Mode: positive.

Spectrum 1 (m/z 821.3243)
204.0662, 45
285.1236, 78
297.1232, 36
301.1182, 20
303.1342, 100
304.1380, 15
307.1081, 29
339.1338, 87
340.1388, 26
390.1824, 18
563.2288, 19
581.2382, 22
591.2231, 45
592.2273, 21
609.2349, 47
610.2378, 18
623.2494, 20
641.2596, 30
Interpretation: Likely formula C41H48N4O14 ([M+H]+, ion C41H49N4O14+). (p = 0.76). RT = 4.6 min.
Peaks: 204.0662: C11H10NO3+; 285.1236: C16H17N2O3+; 297.1232: C17H17N2O3+; 301.1182: C16H17N2O4+; 303.1342: C16H19N2O4+; 307.1081: C18H15N2O3+; 339.1338: C19H19N2O4+; 390.1824: C23H24N3O3+
Candidates for C41H48N4O14 [M+H]+, with the chance of each: COC(=O)C1C(=O)c2c([nH]c(Cc3[nH]c(C=O)c(C)c3CCOC3OC(CO)C=C(O)C3O)c2C)C1c1[nH]c(C=C2NC(=O)C(C(O)CO)=C2C)c(C)c1CCC(=O)O (in silico): 0.10; not listed: 0.90

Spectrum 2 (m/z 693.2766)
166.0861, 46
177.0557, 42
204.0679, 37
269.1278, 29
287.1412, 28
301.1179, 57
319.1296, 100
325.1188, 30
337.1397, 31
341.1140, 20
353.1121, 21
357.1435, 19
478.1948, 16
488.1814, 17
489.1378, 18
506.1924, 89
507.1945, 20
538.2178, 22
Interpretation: Best ion formula, uncertain: C35H41N4O11+. This scan alone may not settle the call. (p = 0.73). RT = 4.2 min.
Peaks: 166.0861: C9H12NO2+; 177.0557: C10H9O3+; 269.1278: C13H19NO5+•; 287.1412: C16H19N2O3+; 301.1179: C16H17N2O4+; 319.1296: C16H19N2O5+; 325.1188: C18H17N2O4+; 337.1397: C16H21N2O6+; 341.1140: C18H17N2O5+; 478.1948: C23H30N2O9+•; 489.1378: C22H23N3O10+•; 506.1924: C27H28N3O7+ (C8H13NO4 lost)

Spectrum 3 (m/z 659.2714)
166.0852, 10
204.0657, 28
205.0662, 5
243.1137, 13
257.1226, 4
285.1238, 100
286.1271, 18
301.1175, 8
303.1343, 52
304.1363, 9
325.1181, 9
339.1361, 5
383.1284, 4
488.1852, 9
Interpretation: Likely formula C35H38N4O9 ([M+H]+, ion C35H39N4O9+). (p = 0.89). RT = 4.9 min.
Peaks: 166.0852: C7H10N4O+•; 204.0657: C11H10NO3+; 243.1137: C14H15N2O2+; 285.1238: C16H17N2O3+; 303.1343: C16H19N2O4+; 325.1181: C18H17N2O4+; 339.1361: C19H19N2O4+; 383.1284: C25H19O4+
Candidates for C35H38N4O9 [M+H]+, with the chance of each: COC(=O)C1C(=O)c2c([nH]c(Cc3[nH]c(C=O)c(C)c3CCO)c2C)C1c1[nH]c(C=C2NC(=O)C(C3CO3)=C2C)c(C)c1CCC(=O)O (in silico): 0.20; not listed: 0.80

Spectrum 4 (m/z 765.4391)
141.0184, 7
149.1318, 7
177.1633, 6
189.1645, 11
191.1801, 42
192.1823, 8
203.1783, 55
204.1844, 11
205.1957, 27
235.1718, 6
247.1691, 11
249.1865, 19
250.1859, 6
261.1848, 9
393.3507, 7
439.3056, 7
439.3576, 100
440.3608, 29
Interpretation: Tentatively CC1(C)CCC2(C(=O)O)CCC3(C)C(=CCC4C5(C)CCC(OC6OC(C(=O)O)C(O)C(O)C6OC6OCC(O)C(O)C6O)C(C)(C)C5CCC43C)C2C1 or a related isomer (C41H64O13, [M+H]+). Likely class: Prenol lipids. (p = 0.52). RT = 5.3 min.
Peaks: 141.0184: C6H5O4+; 189.1645: C14H21+; 191.1801: C14H23+; 205.1957: C15H25+; 247.1691: C16H23O2+; 249.1865: C16H25O2+; 261.1848: C17H25O2+; 439.3056: C25H43O6+; 439.3576: C30H47O2+
Candidates for C41H64O13 [M+H]+, with the chance of each: Momordin Ic, CC1(C)CCC2(C(=O)O)CCC3(C)C(=CCC4C5(C)CCC(OC6OC(C(=O)O)C(O)C(OC7OCC(O)C(O)C7O)C6O)C(C)(C)C5CCC43C)C2C1: 0.26; Narcissiflorine, CC1(C)CCC2(C(=O)O)CCC3(C)C(=CCC4C5(C)CCC(OC6OC(C(=O)O)C(OC7OC(CO)C(O)C7O)C(O)C6O)C(C)(C)C5CCC43C)C2C1: 0.22; CC1(C)CCC2(C(=O)O)CCC3(C)C(=CCC4C5(C)CCC(OC6OC(C(=O)O)C(O)C(O)C6OC6OCC(O)C(O)C6O)C(C)(C)C5CCC43C)C2C1: 0.05; not listed: 0.47

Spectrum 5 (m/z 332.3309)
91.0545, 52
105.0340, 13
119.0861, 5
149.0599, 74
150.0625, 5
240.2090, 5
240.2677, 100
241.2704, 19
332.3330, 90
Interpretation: Best ion formula, uncertain: C23H42N+. This scan alone may not settle the call. RT = 7.6 min

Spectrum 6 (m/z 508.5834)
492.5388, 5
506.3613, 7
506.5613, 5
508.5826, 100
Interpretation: Best ion formula, uncertain: C35H74N+. This scan alone may not settle the call. RT = 10.5 min

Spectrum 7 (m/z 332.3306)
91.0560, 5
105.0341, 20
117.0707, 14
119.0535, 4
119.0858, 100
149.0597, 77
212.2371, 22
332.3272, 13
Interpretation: [M]+ of C23H42N; probably dodecyl-[(4-ethylphenyl)methyl]-dimethylazanium, CCCCCCCCCCCC[N+](C)(C)Cc1ccc(CC)cc1 or a near isomer. (p = 0.75). RT = 7.3 min.
Peaks: 117.0707: C9H9+; 119.0858: C9H11+; 212.2371: C14H30N+ (C9H12 lost)
Candidates for C23H42N [M]+, with the chance of each: dodecyl-[(4-ethylphenyl)methyl]-dimethylazanium, CCCCCCCCCCCC[N+](C)(C)Cc1ccc(CC)cc1: 0.75; not listed: 0.25

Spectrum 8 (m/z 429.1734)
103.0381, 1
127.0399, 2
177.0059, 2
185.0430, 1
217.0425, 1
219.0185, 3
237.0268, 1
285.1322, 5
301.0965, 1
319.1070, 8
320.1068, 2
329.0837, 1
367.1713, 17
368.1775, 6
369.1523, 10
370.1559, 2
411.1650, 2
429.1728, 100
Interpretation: Likely formula C18H30O10 ([M+Na]+, ion C18H30NaO10+). RT = 4.2 min

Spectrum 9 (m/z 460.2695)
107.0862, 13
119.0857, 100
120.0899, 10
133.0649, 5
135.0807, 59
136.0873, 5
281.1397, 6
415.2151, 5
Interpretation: Small ions: 136.0873 C7H10N3+, 119.0857 C9H11+, 107.0862 C8H11+. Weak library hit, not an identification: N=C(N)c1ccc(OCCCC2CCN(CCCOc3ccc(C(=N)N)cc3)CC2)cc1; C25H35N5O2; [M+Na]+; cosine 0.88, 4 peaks. RT = 6.3 min

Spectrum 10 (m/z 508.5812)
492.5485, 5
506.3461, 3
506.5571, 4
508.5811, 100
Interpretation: Best ion formula, uncertain: C35H74N+. This scan alone may not settle the call. RT = 10.6 min

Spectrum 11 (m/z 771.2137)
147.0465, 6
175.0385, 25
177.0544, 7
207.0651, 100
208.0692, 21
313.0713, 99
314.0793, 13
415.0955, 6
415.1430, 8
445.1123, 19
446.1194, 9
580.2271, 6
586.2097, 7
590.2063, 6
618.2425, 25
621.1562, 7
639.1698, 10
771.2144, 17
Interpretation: Best ion formula, uncertain: C37H39O18+. The call may need more than this one scan. (p = 0.58). RT = 4.7 min.
Peaks: 177.0544: C10H9O3+; 207.0651: C11H11O4+; 313.0713: C17H13O6+; 314.0793: C17H14O6+•; 415.0955: C10H23O17+; 771.2144: C37H39O18+ (precursor)

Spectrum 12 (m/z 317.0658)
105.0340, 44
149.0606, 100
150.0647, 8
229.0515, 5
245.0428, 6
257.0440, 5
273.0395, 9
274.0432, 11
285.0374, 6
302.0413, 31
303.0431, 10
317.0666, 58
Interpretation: Best ion formula, uncertain: C16H13O7+. The call may need more than this one scan. (p = 0.76). RT = 4.1 min.
Peaks: 105.0340: C7H5O+; 149.0606: C9H9O2+ (C7H4O5 lost); 273.0395: C14H9O6+ (C2H4O lost); 317.0666: C16H13O7+ (precursor)

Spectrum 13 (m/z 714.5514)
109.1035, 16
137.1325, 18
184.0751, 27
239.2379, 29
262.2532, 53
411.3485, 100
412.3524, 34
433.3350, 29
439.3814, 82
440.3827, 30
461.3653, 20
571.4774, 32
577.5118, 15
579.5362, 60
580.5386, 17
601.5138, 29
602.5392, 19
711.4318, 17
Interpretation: A weak lead: HexCer 34:2;O3, C40H75NO9, [M+H]+. This scan alone may not settle the call. (p = 0.68). RT = 10.0 min.
Peaks: 137.1325: C10H17+; 239.2379: C16H31O+; 262.2532: C18H32N+; 411.3485: C25H47O4+; 439.3814: C27H51O4+; 579.5362: C37H71O4+ (C3H5NO5 lost); 602.5392: C35H72NO6+ (C5H4O3 lost)

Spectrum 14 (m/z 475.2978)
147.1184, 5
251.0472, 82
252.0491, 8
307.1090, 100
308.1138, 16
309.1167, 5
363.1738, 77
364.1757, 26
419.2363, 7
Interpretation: Likely formula C28H43O4P ([M+H]+, ion C28H44O4P+). (p = 0.90). RT = 8.3 min.
Peaks: 251.0472: C12H12O4P+; 363.1738: C20H28O4P+ (C8H16 lost); 419.2363: C24H36O4P+ (C4H8 lost)
Candidates for C28H43O4P [M+H]+, with the chance of each: bis(2,4-ditert-butylphenyl) hydrogen phosphate, CC(C)(C)c1ccc(OP(=O)(O)Oc2ccc(C(C)(C)C)cc2C(C)(C)C)c(C(C)(C)C)c1: 0.30; bis(2,6-ditert-butylphenyl) hydrogen phosphate, CC(C)(C)c1cccc(C(C)(C)C)c1OP(=O)(O)Oc1c(C(C)(C)C)cccc1C(C)(C)C: 0.07; CC(C)(C)CC(C)(C)c1ccc(OP(=O)(O)Oc2ccc(C(C)(C)CC(C)(C)C)cc2)cc1: 0.04; bis(3,5-ditert-butylphenyl) hydrogen phosphate, CC(C)(C)c1cc(OP(=O)(O)Oc2cc(C(C)(C)C)cc(C(C)(C)C)c2)cc(C(C)(C)C)c1: 0.03; not listed: 0.56

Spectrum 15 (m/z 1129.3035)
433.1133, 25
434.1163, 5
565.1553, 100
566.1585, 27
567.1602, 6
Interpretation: The ion is C52H57O28+. Some main peaks are unassigned, so the spectrum may be mixed. RT = 3.7 min

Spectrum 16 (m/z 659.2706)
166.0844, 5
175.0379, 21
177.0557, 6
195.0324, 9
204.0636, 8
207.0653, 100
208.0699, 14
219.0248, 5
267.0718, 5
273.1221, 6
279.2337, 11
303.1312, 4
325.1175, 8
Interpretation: Likely formula C35H38N4O9 ([M+H]+, ion C35H39N4O9+). Likely class: Tetrapyrroles and derivatives. This scan alone may not settle the call. (p = 0.87). RT = 4.4 min.
Peaks: 175.0379: C8H5N3O2+•; 177.0557: C10H9O3+; 207.0653: C11H11O4+; 267.0718: C9H15O9+; 303.1312: C11H19N4O6+
Candidates for C35H38N4O9 [M+H]+, with the chance of each: COC(=O)C1C(=O)c2c([nH]c(Cc3[nH]c(C=O)c(C)c3CCO)c2C)C1c1[nH]c(C=C2NC(=O)C(C3CO3)=C2C)c(C)c1CCC(=O)O (in silico): 0.11; not listed: 0.89

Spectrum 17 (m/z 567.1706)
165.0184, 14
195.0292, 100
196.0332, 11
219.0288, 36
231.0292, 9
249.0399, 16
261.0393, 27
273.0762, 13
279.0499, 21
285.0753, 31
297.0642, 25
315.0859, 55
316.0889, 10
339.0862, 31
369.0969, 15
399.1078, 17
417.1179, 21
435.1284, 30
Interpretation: Tentatively O=C1CC(c2ccc(O)cc2)Oc2cc(O)c(C3OC(CO)C(O)C(O)C3OC3OCC(O)C(O)C3O)c(O)c21 or a related isomer (C26H30O14, [M+H]+). Likely class: Flavonoids. (p = 0.52). RT = 3.6 min.
Peaks: 165.0184: C8H5O4+; 195.0292: C9H7O5+; 219.0288: C11H7O5+; 231.0292: C12H7O5+; 249.0399: C12H9O6+; 261.0393: C13H9O6+; 273.0762: C15H13O5+; 279.0499: C13H11O7+; 339.0862: C19H15O6+; 369.0969: C20H17O7+ (C6H14O7 lost); 399.1078: C21H19O8+ (C5H12O6 lost); 417.1179: C21H21O9+ (C5H10O5 lost); 435.1284: C21H23O10+ (C5H8O4 lost)

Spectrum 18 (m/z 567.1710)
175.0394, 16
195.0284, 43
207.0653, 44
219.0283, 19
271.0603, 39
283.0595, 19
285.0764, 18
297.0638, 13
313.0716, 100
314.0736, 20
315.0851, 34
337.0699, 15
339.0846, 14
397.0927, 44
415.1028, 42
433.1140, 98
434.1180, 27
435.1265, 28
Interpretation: Tentatively O=C1CC(c2ccc(O)cc2)Oc2cc(O)c(C3OC(CO)C(O)C(O)C3OC3OCC(O)C(O)C3O)c(O)c21 or a related isomer (C26H30O14, [M+H]+). Likely class: Flavonoids. This scan alone may not settle the call. (p = 0.51). RT = 3.6 min.
Peaks: 175.0394: C10H7O3+; 207.0653: C11H11O4+; 271.0603: C15H11O5+; 285.0764: C16H13O5+; 313.0716: C17H13O6+; 415.1028: C21H19O9+ (C5H12O5 lost); 433.1140: C21H21O10+ (C5H10O4 lost)

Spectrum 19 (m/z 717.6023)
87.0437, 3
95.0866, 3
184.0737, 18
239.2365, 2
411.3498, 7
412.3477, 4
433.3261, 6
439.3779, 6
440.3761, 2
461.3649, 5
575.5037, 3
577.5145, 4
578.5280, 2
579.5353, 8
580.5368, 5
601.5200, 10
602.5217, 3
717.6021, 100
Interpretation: Small ions: 95.0866 C7H11+, 87.0437 C4H7O2+. RT = 10.1 min

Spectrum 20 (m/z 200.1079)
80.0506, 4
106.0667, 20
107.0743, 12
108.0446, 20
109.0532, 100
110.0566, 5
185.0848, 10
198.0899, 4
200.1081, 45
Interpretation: Likely formula C13H13NO ([M+H]+, ion C13H14NO+). This scan alone may not settle the call. (p = 0.85). RT = 5.6 min.
Peaks: 80.0506: C5H6N+ (C8H8O lost); 108.0446: C6H6NO+ (C7H8 lost); 109.0532: C6H7NO+•; 185.0848: C12H11NO+•; 200.1081: C13H14NO+ (precursor)

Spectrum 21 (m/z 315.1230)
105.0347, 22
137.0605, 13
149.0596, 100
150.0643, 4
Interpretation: [M+H]+ of C18H18O5; probably Diethylene glycol dibenzoate, O=C(OCCOCCOC(=O)c1ccccc1)c1ccccc1 or a near isomer. (p = 0.89). RT = 5.8 min.
Peaks: 105.0347: C7H5O+; 137.0605: C8H9O2+ (C10H10O3 lost); 149.0596: C9H9O2+ (C9H10O3 lost)
Candidates for C18H18O5 [M+H]+, with the chance of each: Diethylene glycol dibenzoate, O=C(OCCOCCOC(=O)c1ccccc1)c1ccccc1: 0.42; not listed: 0.58

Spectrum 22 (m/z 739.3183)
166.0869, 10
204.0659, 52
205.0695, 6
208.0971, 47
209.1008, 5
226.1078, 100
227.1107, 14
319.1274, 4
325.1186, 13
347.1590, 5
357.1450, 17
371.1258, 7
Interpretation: Unknown. RT = 4.3 min

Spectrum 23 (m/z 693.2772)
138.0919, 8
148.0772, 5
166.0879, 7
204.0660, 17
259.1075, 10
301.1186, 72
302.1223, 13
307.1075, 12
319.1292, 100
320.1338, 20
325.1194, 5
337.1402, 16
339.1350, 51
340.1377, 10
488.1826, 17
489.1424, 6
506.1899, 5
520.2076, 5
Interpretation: Likely formula C35H40N4O11 ([M+H]+, ion C35H41N4O11+). (p = 0.76). RT = 4.3 min.
Peaks: 138.0919: C8H12NO+; 148.0772: C9H10NO+; 204.0660: C11H10NO3+; 259.1075: C14H15N2O3+; 301.1186: C16H17N2O4+; 307.1075: C18H15N2O3+; 319.1292: C16H19N2O5+; 325.1194: C18H17N2O4+; 337.1402: C16H21N2O6+; 339.1350: C19H19N2O4+; 488.1826: C27H26N3O6+
Candidates for C35H40N4O11 [M+H]+, with the chance of each: COC(=O)C1C(=O)c2c([nH]c(Cc3[nH]c(C=O)c(C)c3CCO)c2C)C1c1[nH]c(C=C2NC(=O)C(C(O)C(O)O)=C2C)c(C)c1CCC(=O)O (in silico): 0.05; COC(=O)C1C(=O)c2c([nH]c(Cc3[nH]c(C=O)c(C)c3CCO)c2C)C1c1[nH]c(C=C2NC(=O)C(C(O)CO)=C2CO)c(C)c1CCC(=O)O (in silico): 0.05; not listed: 0.90

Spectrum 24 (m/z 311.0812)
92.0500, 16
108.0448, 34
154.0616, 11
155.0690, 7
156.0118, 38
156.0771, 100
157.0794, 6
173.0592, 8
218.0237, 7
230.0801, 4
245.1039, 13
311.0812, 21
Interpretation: [M+H]+ of C12H14N4O4S, probably Sulfadimethoxine, COc1cc(NS(=O)(=O)c2ccc(N)cc2)nc(OC)n1. (p = 0.79). RT = 4.3 min.
Peaks: 92.0500: C6H6N+; 108.0448: C6H6NO+; 154.0616: C6H8N3O2+ (C6H7NO2S lost); 156.0118: C6H6NO2S+ (C6H9N3O2 lost); 156.0771: C6H10N3O2+ (C6H5NO2S lost); 218.0237: C6H8N3O4S+ (C6H7N lost); 245.1039: C12H13N4O2+ (H2O2S lost); 311.0812: C12H15N4O4S+ (precursor)
Candidates for C12H14N4O4S [M+H]+, with the chance of each: Sulfadimethoxine, COc1cc(NS(=O)(=O)c2ccc(N)cc2)nc(OC)n1: 0.79; sulphamoprine, COc1cc(OC)nc(NS(=O)(=O)c2ccc(N)cc2)n1: 0.09; Sulfadoxine, COc1ncnc(NS(=O)(=O)c2ccc(N)cc2)c1OC: 0.05; not listed: 0.07

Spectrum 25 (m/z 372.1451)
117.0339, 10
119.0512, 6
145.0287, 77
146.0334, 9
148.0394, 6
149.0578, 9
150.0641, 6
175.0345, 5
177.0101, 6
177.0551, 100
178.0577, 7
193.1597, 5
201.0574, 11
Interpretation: Likely formula C20H21NO6 ([M+H]+, ion C20H22NO6+). (p = 0.88). RT = 4.0 min.
Peaks: 117.0339: C8H5O+; 145.0287: C9H5O2+; 148.0394: C8H6NO2+; 177.0551: C10H9O3+ (C10H13NO3 lost)

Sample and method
Source given for the study: food metagenome
Acquired on: maXis
Study design: Untargeted LC-MS/MS metabolomics of a plate of diverse complex food samples from the Global FoodOmics project. Each run is a different food item extracted with ethanol; no treatment comparison is designed.
Preparation in this study: Standard ethanol extraction of food; C18 reversed-phase UHPLC, Bruker maXis Impact, positive polarity LC-MS/MS.
Food item: Greens with beets
Method: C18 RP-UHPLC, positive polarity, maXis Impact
Extract: ethanol
Material: food
Study: GFOP - Food - Plate9 complex
Keywords: Global FoodOmics, GFOP, food, complex, metabolome, microbiome
Accession: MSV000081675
